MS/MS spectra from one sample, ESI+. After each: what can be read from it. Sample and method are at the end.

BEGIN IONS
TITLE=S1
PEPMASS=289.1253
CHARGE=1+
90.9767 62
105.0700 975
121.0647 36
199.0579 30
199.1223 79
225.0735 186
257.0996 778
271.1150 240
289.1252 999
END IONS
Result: Mass differences fit H2O to 271.1150, CH4O to 257.0996. By mass alone: 105.0700 C8H9+. Tentative formulas, best first: C17H21O2S+ (score 0.42, explains 71%). Retention time: 3.5 min.

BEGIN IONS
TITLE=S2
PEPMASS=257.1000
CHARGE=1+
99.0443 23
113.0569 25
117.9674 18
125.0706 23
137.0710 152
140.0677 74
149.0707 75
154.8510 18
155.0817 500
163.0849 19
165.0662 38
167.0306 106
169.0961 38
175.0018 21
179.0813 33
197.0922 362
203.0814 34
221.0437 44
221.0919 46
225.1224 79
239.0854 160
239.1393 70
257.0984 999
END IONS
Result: Ion formula probably C10H18NaO6+. Another ion of the same compound would help confirm this. Retention time: 3.6 min.

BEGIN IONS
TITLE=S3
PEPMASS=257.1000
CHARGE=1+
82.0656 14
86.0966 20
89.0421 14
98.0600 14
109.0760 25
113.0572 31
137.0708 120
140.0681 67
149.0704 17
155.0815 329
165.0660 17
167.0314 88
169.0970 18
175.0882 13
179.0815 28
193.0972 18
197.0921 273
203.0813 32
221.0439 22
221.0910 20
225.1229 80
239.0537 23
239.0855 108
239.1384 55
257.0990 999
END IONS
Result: Ion formula probably C10H18NaO6+. Another ion of the same compound would help confirm this. Retention time: 3.6 min.

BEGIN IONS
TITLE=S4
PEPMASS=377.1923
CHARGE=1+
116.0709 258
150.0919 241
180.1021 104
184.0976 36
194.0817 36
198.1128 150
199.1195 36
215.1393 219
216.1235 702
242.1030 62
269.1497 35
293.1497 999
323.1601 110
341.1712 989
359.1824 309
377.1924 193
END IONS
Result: C16H29N2O8+; most likely C16H28N2O8 as [M+H]+. No structure assigned. Class: Carboxylic acids and derivatives. Confidence 0.90. Retention time: 3.6 min.
Peak formulas, by exact mass: 377.1924 C16H29N2O8+ precursor; 359.1824 C16H27N2O7+; 341.1712 C16H25N2O6+; 323.1601 C16H23N2O5+; 293.1497 C15H21N2O4+; 242.1030 C11H16NO5+; 216.1235 C10H18NO4+; 215.1393 C10H19N2O3+; 198.1128 C10H16NO3+; 180.1021 C10H14NO2+; 150.0919 C9H12NO+; 116.0709 C5H10NO2+
Possible structures for C16H28N2O8 [M+H]+ (probability): CC(C)C(NCC(=O)C(O)C(O)C(O)CO)C(=O)N1CCCC1C(=O)O (in silico), p=0.09; CC(C)C(NCC1(O)OC(CO)C(O)C1O)C(=O)N1CCCC1C(=O)O (in silico), p=0.05; none of these, p=0.86

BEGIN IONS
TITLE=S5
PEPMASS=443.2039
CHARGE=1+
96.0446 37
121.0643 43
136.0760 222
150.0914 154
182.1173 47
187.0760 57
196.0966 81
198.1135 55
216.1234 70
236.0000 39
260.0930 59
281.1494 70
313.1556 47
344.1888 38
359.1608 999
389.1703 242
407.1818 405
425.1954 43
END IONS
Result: Ion formula probably C20H31N2O9+. Confidence 0.53. Retention time: 3.6 min.
Peak formulas, by exact mass: 425.1954 C20H29N2O8+; 407.1818 C20H27N2O7+; 389.1703 C20H25N2O6+; 359.1608 C19H23N2O5+; 313.1556 C18H21N2O3+; 281.1494 C14H21N2O4+; 216.1234 C10H18NO4+; 198.1135 C10H16NO3+; 196.0966 C10H14NO3+; 187.0760 C12H11O2+; 182.1173 C10H16NO2+; 150.0914 C9H12NO+; 136.0760 C8H10NO+; 121.0643 C8H9O+

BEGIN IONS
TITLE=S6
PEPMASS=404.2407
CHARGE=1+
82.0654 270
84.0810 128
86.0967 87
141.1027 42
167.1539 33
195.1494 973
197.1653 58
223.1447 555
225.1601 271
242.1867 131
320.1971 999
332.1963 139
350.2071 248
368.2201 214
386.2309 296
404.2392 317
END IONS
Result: C18H34N3O7+; most likely C18H33N3O7 as [M+H]+. No structure assigned. Class: Carboxylic acids and derivatives. Confidence 0.89. Retention time: 3.7 min.
Peak formulas, by exact mass: 404.2392 C18H34N3O7+ precursor; 386.2309 C18H32N3O6+; 368.2201 C18H30N3O5+; 350.2071 C18H28N3O4+; 332.1963 C18H26N3O3+; 320.1971 C17H26N3O3+; 242.1867 C12H24N3O2+; 225.1601 C12H21N2O2+; 223.1447 C12H19N2O2+; 197.1653 C11H21N2O+; 195.1494 C11H19N2O+; 141.1027 C7H13N2O+; 86.0967 C5H12N+; 84.0810 C5H10N+; 82.0654 C5H8N+

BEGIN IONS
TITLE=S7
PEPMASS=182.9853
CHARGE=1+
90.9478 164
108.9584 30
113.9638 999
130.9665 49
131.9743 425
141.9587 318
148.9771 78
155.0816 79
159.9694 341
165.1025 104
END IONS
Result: Probably not a sample metabolite as such: iron adduct ion, FeC5H7N2O2+. Confidence 0.91. Retention time: 3.7 min.

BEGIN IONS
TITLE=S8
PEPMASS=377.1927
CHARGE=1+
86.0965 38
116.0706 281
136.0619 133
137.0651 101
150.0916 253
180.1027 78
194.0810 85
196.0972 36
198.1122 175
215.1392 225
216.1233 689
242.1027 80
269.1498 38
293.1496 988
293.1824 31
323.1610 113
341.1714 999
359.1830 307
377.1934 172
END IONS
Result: C16H29N2O8+; most likely C16H28N2O8 as [M+H]+. No structure assigned. Class: Carboxylic acids and derivatives. Confidence 0.89. Retention time: 3.7 min.
Peak formulas, by exact mass: 377.1934 C16H29N2O8+ precursor; 359.1830 C16H27N2O7+; 341.1714 C16H25N2O6+; 323.1610 C16H23N2O5+; 293.1496 C15H21N2O4+; 242.1027 C11H16NO5+; 216.1233 C10H18NO4+; 215.1392 C10H19N2O3+; 198.1122 C10H16NO3+; 194.0810 C10H12NO3+; 180.1027 C10H14NO2+; 150.0916 C9H12NO+; 116.0706 C5H10NO2+
Possible structures for C16H28N2O8 [M+H]+ (probability): CC(C)C(NCC(=O)C(O)C(O)C(O)CO)C(=O)N1CCCC1C(=O)O (in silico), p=0.09; CC(C)C(NCC1(O)OC(CO)C(O)C1O)C(=O)N1CCCC1C(=O)O (in silico), p=0.05; none of these, p=0.86

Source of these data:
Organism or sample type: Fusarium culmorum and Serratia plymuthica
MS platform: Q-Exactive
Preparation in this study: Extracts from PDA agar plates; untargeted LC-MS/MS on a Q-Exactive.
Run details: medium: PDA agar; treatment: co-culture interaction zone
Project: Fusarium - Serratia Interaction
